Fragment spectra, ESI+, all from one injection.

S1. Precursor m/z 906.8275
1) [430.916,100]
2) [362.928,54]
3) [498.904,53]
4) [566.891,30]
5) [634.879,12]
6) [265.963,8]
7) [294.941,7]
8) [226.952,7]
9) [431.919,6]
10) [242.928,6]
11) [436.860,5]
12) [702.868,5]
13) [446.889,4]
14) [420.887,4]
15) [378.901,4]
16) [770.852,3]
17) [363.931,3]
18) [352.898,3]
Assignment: Probably not a sample metabolite as such: salt cluster ion, C13H13O26Na14+. Confidence 0.64. Retention time: 11.3 min.

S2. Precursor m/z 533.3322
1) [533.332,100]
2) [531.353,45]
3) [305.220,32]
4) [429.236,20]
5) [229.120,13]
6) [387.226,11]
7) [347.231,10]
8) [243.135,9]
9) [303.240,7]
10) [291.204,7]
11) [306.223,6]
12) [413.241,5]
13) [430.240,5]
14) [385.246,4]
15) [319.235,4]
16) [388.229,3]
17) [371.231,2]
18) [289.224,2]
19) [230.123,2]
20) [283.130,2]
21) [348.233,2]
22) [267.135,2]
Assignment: Tentative composition C23H45N6O8+. Confidence 0.83. Retention time: 1.6 min.
Possible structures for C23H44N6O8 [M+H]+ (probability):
CC(=O)N(O)CCCCNC(=O)CCC(=O)N(O)CCCCNC(=O)CCC(=O)N(O)CCCCCN: 0.07
CC(=O)N(O)CCCCNC(=O)CCC(=O)N(O)CCCCCN(O)C(=O)CCC(=O)NCCCCN: 0.03
something else: 0.90
Annotated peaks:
229.120 = C11H13N6+
243.135 = C12H15N6+
289.224 = C13H29N4O3+
533.332 = C23H45N6O8+ precursor

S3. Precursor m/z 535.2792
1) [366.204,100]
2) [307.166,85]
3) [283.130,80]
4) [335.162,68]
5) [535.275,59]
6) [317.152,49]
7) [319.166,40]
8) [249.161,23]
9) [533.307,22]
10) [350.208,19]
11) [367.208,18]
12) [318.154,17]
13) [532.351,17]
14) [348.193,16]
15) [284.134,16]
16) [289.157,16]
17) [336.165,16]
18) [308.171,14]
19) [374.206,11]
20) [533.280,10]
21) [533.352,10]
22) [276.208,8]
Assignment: Formula candidates: C24H44N2O9P+ (score 0.19, explains 86%). Retention time: 3.1 min.

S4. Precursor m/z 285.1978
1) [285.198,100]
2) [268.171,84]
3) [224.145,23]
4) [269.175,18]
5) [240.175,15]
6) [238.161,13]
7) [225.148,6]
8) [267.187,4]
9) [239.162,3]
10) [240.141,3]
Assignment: Formula candidates: C18H25N2O+ (score 0.92, explains 38%). Top candidate: [M+H]+ of C18H24N2O. If C18H25N2O+: assigned ions: 268.171 C18H22NO+, 240.175 C17H22N+. Losses from the precursor: NH3 to 268.171, CH3NO to 240.175. Retention time: 1.4 min.

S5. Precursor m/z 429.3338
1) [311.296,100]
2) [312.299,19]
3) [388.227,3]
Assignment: Formula candidates: C23H45N2O5+ (score 0.20, explains 51%). Retention time: 6.9 min.

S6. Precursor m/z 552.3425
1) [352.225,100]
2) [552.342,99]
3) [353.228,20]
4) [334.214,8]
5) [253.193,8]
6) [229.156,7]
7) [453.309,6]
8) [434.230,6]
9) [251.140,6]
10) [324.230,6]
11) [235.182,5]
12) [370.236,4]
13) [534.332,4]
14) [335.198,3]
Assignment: Tentative composition C30H47N3NaO5+. Confidence 0.73. Retention time: 3.1 min.
Annotated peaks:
229.156 = C14H22NaO+
235.182 = C14H23N2O+
251.140 = C16H20NaO+
324.230 = C20H31NNaO+
334.214 = C21H29NNaO+
352.225 = C21H31NNaO2+
434.230 = C25H33NNaO4+
552.342 = C30H47N3NaO5+ precursor

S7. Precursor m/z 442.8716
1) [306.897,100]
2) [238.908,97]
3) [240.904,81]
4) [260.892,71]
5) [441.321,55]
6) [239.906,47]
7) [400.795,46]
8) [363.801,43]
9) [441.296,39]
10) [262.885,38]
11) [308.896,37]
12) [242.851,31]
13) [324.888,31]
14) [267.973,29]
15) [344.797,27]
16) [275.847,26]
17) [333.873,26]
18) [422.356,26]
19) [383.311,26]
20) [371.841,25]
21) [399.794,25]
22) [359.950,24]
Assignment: Likely inorganic or metal-containing ion. Confidence 0.65. Retention time: 11.3 min.

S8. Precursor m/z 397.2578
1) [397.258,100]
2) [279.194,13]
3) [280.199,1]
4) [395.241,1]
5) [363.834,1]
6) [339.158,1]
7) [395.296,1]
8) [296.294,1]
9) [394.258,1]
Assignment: No confident match or formula. Retention time: 5.4 min.

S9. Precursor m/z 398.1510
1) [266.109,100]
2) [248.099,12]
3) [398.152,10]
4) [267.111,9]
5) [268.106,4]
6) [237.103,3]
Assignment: [M+H]+ of C16H23N5O5S; best candidate, uncertain: 2-Methylthioribosyl-trans-zeatin, CSc1nc(NCC=C(C)CO)c2ncn(C3OC(CO)C(O)C3O)c2n1. Confidence 0.66. Retention time: 2.7 min.
Possible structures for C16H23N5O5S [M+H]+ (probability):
2-Methylthioribosyl-trans-zeatin, CSc1nc(NCC=C(C)CO)c2ncn(C3OC(CO)C(O)C3O)c2n1: 0.66
something else: 0.34
Annotated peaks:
248.099 = C7H14N5O5+
266.109 = C13H18N2O2S+•
398.152 = C16H24N5O5S+ precursor

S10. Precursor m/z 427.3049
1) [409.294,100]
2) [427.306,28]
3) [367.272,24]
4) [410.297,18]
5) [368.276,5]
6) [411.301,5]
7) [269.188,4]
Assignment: No confident match or formula. Retention time: 2.6 min.

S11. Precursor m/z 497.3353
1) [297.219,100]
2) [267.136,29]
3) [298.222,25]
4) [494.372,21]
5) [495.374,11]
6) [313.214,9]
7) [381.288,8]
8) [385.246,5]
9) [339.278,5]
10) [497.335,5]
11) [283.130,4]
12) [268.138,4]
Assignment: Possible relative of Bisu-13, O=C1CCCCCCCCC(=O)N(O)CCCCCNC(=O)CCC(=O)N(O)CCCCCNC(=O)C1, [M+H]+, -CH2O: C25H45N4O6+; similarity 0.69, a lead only. Retention time: 3.9 min.

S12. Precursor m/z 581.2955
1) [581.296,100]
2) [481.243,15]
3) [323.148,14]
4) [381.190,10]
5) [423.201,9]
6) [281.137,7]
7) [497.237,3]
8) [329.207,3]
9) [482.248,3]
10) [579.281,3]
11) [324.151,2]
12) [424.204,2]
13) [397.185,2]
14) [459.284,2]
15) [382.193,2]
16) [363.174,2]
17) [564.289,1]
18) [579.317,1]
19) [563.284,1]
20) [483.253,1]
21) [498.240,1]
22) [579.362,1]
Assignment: No annotation. Retention time: 6.4 min.

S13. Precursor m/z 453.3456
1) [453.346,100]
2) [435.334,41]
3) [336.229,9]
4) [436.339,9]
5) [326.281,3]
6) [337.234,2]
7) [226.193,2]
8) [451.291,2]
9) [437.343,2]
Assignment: [M+H]+ of C24H44N4O4; best candidate, uncertain: O=C1CCCCC(=O)NCCCCCCNC(=O)CCCCC(=O)NCCCCCCN1. Confidence 0.62. Retention time: 2.5 min.
Possible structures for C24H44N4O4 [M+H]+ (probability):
O=C1CCCCC(=O)NCCCCCCNC(=O)CCCCC(=O)NCCCCCCN1: 0.62
O=C1CCCCCNC(=O)CCCCCNC(=O)CCCCCNC(=O)CCCCCN1: 0.08
something else: 0.30
Annotated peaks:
326.281 = C18H36N3O2+
435.334 = C24H43N4O3+
453.346 = C24H45N4O4+ precursor

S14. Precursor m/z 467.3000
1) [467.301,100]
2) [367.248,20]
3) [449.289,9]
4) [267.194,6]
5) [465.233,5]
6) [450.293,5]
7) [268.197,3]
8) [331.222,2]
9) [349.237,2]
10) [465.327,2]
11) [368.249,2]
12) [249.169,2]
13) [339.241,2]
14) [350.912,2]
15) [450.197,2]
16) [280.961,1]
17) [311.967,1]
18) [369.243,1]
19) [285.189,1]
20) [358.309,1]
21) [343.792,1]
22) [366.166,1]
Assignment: Unassigned. Retention time: 6.8 min.

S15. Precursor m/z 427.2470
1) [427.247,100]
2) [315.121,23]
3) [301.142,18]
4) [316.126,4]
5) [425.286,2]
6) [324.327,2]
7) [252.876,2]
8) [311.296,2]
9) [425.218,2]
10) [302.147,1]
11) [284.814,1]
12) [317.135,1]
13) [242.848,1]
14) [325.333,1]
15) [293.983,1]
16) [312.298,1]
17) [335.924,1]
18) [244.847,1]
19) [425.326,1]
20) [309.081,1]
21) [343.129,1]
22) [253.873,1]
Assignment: Tentative composition C24H36NaO5+. A better scan would help confirm this. Confidence 0.75. Retention time: 8.2 min.
Annotated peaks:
315.121 = C16H20NaO5+
317.135 = C16H22NaO5+
427.247 = C24H36NaO5+ precursor

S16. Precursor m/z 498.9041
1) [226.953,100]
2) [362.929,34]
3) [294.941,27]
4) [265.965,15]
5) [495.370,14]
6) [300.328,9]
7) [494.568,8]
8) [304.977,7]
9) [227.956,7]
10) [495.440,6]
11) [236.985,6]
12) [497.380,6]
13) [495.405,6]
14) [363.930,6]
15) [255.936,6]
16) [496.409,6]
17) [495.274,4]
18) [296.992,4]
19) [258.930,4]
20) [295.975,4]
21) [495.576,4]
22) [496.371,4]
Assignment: Likely inorganic or metal-containing ion. Confidence 0.80. Retention time: 11.0 min.

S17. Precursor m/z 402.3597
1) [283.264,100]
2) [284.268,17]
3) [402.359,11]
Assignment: [M]+ of C23H48NO4; probably 2-hexadecanoyloxyethyl-bis(2-hydroxyethyl)-methylazanium, CCCCCCCCCCCCCCCC(=O)OCC[N+](C)(CCO)CCO or a near isomer. Confidence 0.70. Retention time: 6.2 min.
Possible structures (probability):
2-hexadecanoyloxyethyl-bis(2-hydroxyethyl)-methylazanium, CCCCCCCCCCCCCCCC(=O)OCC[N+](C)(CCO)CCO as [M]+: 0.70
2-[2-[2-(methylamino)ethoxy]ethoxy]ethyl hexadecanoate, CCCCCCCCCCCCCCCC(=O)OCCOCCOCCNC as [M+H]+: 0.03
something else: 0.27
Annotated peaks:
283.264 = C18H35O2+
402.359 = C23H48NO4+ precursor

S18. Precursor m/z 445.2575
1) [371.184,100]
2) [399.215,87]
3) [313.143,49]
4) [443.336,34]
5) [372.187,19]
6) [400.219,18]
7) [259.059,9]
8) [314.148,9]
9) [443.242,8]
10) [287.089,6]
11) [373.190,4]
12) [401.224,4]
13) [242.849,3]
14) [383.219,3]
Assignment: Formula candidates: C19H42O9P+ (score 0.17, explains 62%). Retention time: 8.8 min.

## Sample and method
Organism or sample type: Streptomyces sp. S29
Instrument: Bruker maXis II
Preparation in this study: Sec-butanol extracts of ISP2 cultures, desferrioxamine-rich fractions, LC-MS on a Bruker maXis II.
Sample: medium: ISP2; treatment: monoculture (no partner)
Study: Lupine rhizosphere culture collection - Streptomyces sp. S29 coculture dataset
Accession: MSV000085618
